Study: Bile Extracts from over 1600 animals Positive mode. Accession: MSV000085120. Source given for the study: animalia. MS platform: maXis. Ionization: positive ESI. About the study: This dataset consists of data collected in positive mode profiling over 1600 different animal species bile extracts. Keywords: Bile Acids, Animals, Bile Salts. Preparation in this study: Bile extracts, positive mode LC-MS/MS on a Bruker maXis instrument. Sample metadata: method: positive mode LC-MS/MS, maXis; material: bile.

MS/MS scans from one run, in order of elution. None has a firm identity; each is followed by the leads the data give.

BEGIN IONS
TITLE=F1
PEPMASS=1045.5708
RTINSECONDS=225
335.2328 9 C19H31N2O3+
337.2505 14 C16H37N2O3S+
460.2500 27
461.2537 8
462.2655 100
463.2691 31
464.2679 10
478.2605 45
479.2641 12
480.2756 50
481.2794 15
492.2755 25
493.2796 8
496.2707 40
497.2755 12
498.2856 41
499.2897 13
510.2885 13 C27H44NO6S+
514.2813 38
515.2851 12
516.2954 18
528.2995 10
532.2913 25
533.2957 7
536.2613 5
538.2794 17
539.2876 6
546.3056 8
END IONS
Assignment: Best ion formula, uncertain: C52H89N2O15S2+. Another ion of the same compound would help confirm this. Estimated probability 0.57.

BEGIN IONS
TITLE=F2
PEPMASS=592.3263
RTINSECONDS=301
107.0895 5
148.0056 100 C4H6NO3S+
150.0030 5 C3H4NO6+
173.9872 8
213.1684 6
253.1920 7
283.2362 4
365.3157 22
383.3029 5
383.3332 5 C24H47OS+
405.3024 5 C22H45O4S+
423.3222 10 C27H44NaO2+
441.2736 5
441.3256 10
518.2001 5
538.2173 9
538.2974 46
539.2575 5
539.3016 21
540.3002 10
556.3057 29
557.2996 5
559.3333 5
571.2616 7
574.3213 15
575.3192 6
589.2906 8
592.3234 10 precursor
END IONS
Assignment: Likely formula C30H51NO7S ([M+Na]+, ion C30H51NNaO7S+). Class: Steroids and steroid derivatives. Estimated probability 0.77.

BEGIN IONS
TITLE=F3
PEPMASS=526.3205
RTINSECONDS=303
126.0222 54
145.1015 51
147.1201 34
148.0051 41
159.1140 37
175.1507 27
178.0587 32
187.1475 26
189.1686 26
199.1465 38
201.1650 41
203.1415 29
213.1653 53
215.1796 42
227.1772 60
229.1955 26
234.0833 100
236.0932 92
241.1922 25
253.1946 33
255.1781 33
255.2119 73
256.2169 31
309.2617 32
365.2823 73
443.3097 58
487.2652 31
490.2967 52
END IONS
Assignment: Best ion formula, uncertain: C28H48NO6S+. This scan alone may not settle the call.
